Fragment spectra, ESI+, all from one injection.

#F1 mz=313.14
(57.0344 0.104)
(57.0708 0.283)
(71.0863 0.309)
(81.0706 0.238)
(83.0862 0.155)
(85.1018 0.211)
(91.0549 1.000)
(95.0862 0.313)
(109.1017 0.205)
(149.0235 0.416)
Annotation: Fragments with one fitting formula: 109.1017 C8H13+, 95.0862 C7H11+, 91.0549 C7H7+, 85.1018 C6H13+, 83.0862 C6H11+, 81.0706 C6H9+, 71.0863 C5H11+, 57.0708 C4H9+, 57.0344 C3H5O+. Retention time: 2953 s.

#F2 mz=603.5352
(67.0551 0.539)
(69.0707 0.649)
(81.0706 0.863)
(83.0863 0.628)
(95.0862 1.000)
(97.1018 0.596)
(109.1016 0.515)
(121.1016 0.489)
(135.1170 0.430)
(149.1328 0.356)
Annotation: Fragments with one fitting formula: 149.1328 C11H17+, 121.1016 C9H13+, 109.1016 C8H13+, 97.1018 C7H13+, 95.0862 C7H11+, 83.0863 C6H11+, 81.0706 C6H9+, 69.0707 C5H9+, 67.0551 C5H7+. Retention time: 3122 s.

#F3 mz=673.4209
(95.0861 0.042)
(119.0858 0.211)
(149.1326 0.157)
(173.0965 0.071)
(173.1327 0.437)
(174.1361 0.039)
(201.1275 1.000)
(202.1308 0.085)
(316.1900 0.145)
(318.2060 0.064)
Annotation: Fragments with one fitting formula: 149.1326 C11H17+, 119.0858 C9H11+. Retention time: 3103 s.

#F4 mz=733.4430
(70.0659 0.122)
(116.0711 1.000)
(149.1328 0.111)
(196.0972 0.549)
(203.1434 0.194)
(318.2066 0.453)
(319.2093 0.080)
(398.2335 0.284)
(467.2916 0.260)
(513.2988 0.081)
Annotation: Fragments with one fitting formula: 149.1328 C11H17+, 116.0711 C5H10NO2+, 70.0659 C4H8N+. Retention time: 3074 s.

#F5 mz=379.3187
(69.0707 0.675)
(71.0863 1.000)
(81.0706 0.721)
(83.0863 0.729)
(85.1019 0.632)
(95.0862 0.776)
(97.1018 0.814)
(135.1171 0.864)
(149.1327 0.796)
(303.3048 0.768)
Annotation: Fragments with one fitting formula: 149.1327 C11H17+, 97.1018 C7H13+, 95.0862 C7H11+, 85.1019 C6H13+, 83.0863 C6H11+, 81.0706 C6H9+, 71.0863 C5H11+, 69.0707 C5H9+. Retention time: 3116 s.

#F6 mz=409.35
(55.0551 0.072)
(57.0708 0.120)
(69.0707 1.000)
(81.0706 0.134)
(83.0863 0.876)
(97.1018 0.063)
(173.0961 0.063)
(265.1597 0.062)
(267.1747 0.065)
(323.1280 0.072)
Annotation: Fragments with one fitting formula: 97.1018 C7H13+, 83.0863 C6H11+, 81.0706 C6H9+, 69.0707 C5H9+, 57.0708 C4H9+, 55.0551 C4H7+. Retention time: 3033 s.

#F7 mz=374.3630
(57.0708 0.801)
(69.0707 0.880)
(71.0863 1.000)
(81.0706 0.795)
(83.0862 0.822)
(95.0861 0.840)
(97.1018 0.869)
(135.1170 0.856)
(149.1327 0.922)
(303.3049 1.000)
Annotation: Fragments with one fitting formula: 149.1327 C11H17+, 97.1018 C7H13+, 95.0861 C7H11+, 83.0862 C6H11+, 81.0706 C6H9+, 71.0863 C5H11+, 69.0707 C5H9+, 57.0708 C4H9+. Retention time: 3113 s.

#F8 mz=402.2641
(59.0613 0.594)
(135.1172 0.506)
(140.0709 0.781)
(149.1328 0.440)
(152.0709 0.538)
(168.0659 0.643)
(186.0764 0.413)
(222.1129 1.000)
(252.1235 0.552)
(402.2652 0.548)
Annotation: Fragments with one fitting formula: 149.1328 C11H17+, 59.0613 C2H7N2+. Retention time: 2949 s.

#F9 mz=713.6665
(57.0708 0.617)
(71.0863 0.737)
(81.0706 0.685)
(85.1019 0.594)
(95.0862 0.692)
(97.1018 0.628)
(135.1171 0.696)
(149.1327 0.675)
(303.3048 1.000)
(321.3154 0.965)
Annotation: Fragments with one fitting formula: 149.1327 C11H17+, 97.1018 C7H13+, 95.0862 C7H11+, 85.1019 C6H13+, 81.0706 C6H9+, 71.0863 C5H11+, 57.0708 C4H9+. Retention time: 3112 s.

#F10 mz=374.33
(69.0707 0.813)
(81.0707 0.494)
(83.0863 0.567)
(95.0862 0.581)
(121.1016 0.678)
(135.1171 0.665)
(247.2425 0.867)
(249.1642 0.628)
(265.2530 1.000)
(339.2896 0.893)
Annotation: Fragments with one fitting formula: 121.1016 C9H13+, 95.0862 C7H11+, 83.0863 C6H11+, 81.0707 C6H9+, 69.0707 C5H9+. Retention time: 2992 s.

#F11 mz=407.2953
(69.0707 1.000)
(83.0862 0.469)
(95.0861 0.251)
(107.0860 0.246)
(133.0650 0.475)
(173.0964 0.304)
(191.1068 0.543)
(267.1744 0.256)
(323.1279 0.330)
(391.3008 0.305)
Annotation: Fragments with one fitting formula: 107.0860 C8H11+, 95.0861 C7H11+, 83.0862 C6H11+, 69.0707 C5H9+. Retention time: 3010 s.

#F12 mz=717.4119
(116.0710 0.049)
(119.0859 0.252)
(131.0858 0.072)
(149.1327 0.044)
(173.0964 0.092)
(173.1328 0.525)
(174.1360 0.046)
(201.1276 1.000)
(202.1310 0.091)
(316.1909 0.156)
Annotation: Fragments with one fitting formula: 131.0858 C10H11+, 119.0859 C9H11+. Retention time: 2984 s.

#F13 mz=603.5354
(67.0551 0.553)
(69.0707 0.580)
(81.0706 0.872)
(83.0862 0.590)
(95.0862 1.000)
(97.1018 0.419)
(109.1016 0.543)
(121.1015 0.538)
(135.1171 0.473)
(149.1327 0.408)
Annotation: Fragments with one fitting formula: 149.1327 C11H17+, 121.1015 C9H13+, 109.1016 C8H13+, 97.1018 C7H13+, 95.0862 C7H11+, 83.0862 C6H11+, 81.0706 C6H9+, 69.0707 C5H9+, 67.0551 C5H7+. Retention time: 3079 s.

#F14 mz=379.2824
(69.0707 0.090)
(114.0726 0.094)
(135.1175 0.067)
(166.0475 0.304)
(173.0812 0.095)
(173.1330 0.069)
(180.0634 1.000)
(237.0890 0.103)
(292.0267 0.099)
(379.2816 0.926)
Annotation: Fragments with one fitting formula: 69.0707 C5H9+. Retention time: 2991 s.

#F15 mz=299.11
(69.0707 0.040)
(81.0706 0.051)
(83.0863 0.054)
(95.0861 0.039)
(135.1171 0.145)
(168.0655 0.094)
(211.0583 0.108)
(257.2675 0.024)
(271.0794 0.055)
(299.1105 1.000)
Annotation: Fragments with one fitting formula: 95.0861 C7H11+, 83.0863 C6H11+, 81.0706 C6H9+, 69.0707 C5H9+. Retention time: 3046 s.

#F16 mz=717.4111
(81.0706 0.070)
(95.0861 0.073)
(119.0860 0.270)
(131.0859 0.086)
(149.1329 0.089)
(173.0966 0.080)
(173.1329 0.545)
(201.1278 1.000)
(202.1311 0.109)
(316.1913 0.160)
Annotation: Fragments with one fitting formula: 149.1329 C11H17+, 131.0859 C10H11+, 119.0860 C9H11+, 95.0861 C7H11+, 81.0706 C6H9+. Retention time: 3112 s.

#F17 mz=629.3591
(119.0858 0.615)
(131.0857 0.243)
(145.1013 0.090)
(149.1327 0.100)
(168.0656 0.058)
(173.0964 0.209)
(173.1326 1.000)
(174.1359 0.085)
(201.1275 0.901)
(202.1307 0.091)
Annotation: Fragments with one fitting formula: 149.1327 C11H17+, 145.1013 C11H13+, 131.0857 C10H11+, 119.0858 C9H11+. Retention time: 2976 s.

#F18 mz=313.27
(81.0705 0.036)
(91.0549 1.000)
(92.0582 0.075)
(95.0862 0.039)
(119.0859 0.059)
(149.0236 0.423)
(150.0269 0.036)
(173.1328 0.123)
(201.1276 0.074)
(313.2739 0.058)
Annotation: Fragments with one fitting formula: 91.0549 C7H7+. Retention time: 2970 s.

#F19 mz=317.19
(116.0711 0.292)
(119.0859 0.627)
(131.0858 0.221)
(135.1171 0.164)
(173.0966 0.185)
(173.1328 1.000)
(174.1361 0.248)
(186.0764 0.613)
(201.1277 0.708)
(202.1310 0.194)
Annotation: Fragments with one fitting formula: 131.0858 C10H11+, 119.0859 C9H11+, 116.0711 C5H10NO2+. Retention time: 2952 s.

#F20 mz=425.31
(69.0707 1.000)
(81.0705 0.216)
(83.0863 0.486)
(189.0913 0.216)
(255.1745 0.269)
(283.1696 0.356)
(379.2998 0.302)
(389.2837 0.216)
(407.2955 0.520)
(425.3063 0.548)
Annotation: Fragments with one fitting formula: 83.0863 C6H11+, 81.0705 C6H9+, 69.0707 C5H9+. Retention time: 3022 s.

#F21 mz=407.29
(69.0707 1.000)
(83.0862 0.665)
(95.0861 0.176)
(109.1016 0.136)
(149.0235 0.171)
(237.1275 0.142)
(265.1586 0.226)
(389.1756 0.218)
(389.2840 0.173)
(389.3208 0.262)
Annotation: Fragments with one fitting formula: 109.1016 C8H13+, 95.0861 C7H11+, 83.0862 C6H11+, 69.0707 C5H9+. Retention time: 2947 s.

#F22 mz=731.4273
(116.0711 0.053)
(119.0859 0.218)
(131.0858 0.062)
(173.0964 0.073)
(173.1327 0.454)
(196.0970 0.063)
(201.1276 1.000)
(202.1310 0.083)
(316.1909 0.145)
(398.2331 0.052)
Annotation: Fragments with one fitting formula: 131.0858 C10H11+, 119.0859 C9H11+, 116.0711 C5H10NO2+. Retention time: 3024 s.

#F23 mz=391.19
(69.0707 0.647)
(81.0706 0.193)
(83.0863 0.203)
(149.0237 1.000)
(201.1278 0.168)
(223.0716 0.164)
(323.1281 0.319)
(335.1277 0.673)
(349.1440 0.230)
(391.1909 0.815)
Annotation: Fragments with one fitting formula: 83.0863 C6H11+, 81.0706 C6H9+, 69.0707 C5H9+. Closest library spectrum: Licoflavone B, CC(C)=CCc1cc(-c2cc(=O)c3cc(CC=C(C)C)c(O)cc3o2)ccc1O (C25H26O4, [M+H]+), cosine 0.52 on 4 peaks; too weak to name it. Retention time: 3112 s.

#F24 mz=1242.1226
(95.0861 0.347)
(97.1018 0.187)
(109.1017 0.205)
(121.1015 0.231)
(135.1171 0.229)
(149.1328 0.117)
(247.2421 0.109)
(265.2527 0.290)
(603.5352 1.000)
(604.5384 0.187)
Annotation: Fragments with one fitting formula: 149.1328 C11H17+, 121.1015 C9H13+, 109.1017 C8H13+, 97.1018 C7H13+, 95.0861 C7H11+. Retention time: 3117 s.

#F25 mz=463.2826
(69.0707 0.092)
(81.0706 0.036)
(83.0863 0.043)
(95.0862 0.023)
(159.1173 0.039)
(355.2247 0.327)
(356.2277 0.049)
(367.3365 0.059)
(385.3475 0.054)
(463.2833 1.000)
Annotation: Fragments with one fitting formula: 159.1173 C12H15+, 95.0862 C7H11+, 83.0863 C6H11+, 81.0706 C6H9+, 69.0707 C5H9+. Retention time: 3104 s.

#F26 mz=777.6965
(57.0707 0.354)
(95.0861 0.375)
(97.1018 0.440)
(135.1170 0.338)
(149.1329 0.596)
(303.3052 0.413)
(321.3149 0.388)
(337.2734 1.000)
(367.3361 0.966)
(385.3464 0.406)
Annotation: Fragments with one fitting formula: 149.1329 C11H17+, 97.1018 C7H13+, 95.0861 C7H11+, 57.0707 C4H9+. Retention time: 3108 s.

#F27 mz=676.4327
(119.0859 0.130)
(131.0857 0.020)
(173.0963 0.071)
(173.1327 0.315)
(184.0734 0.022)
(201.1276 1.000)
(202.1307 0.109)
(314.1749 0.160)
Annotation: Fragments with one fitting formula: 119.0859 C9H11+. Retention time: 2974 s.

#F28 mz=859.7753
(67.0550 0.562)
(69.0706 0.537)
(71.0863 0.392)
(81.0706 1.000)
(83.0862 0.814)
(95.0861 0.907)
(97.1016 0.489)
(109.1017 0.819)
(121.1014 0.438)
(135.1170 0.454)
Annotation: Fragments with one fitting formula: 121.1014 C9H13+, 109.1017 C8H13+, 97.1016 C7H13+, 95.0861 C7H11+, 83.0862 C6H11+, 81.0706 C6H9+, 71.0863 C5H11+, 69.0706 C5H9+, 67.0550 C5H7+. Retention time: 3023 s.

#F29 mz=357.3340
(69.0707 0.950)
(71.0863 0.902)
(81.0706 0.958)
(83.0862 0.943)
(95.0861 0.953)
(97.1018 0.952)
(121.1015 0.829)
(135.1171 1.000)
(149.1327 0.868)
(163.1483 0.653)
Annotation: Fragments with one fitting formula: 149.1327 C11H17+, 121.1015 C9H13+, 97.1018 C7H13+, 95.0861 C7H11+, 83.0862 C6H11+, 81.0706 C6H9+, 71.0863 C5H11+, 69.0707 C5H9+. Retention time: 3106 s.

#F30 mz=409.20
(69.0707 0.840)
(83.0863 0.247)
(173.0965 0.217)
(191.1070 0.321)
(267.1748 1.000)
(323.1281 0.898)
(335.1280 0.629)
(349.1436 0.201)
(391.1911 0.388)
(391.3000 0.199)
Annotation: Fragments with one fitting formula: 83.0863 C6H11+, 69.0707 C5H9+. Retention time: 3113 s.

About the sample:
Species: Aspergillus aculeatus
MS platform: Q Exactive
Dataset: FAC-MS A terreus
MassIVE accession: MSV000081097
